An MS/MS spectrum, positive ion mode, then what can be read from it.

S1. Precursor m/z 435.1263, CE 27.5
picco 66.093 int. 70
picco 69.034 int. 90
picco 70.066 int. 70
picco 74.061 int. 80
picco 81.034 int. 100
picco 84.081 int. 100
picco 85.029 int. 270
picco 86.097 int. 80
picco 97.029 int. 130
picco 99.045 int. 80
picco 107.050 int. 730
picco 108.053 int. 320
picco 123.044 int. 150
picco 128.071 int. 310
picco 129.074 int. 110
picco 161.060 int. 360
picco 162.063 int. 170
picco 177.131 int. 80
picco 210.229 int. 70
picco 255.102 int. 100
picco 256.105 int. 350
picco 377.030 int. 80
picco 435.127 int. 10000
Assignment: Fragments with one fitting formula: 128.071 C6H10NO2+, 123.044 C7H7O2+, 107.050 C7H7O+, 99.045 C5H7O2+, 97.029 C5H5O2+, 84.081 C5H10N+, 74.061 C3H8NO+.

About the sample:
Study organism: Coptis chinensis
MS platform: Q Exactive
Title: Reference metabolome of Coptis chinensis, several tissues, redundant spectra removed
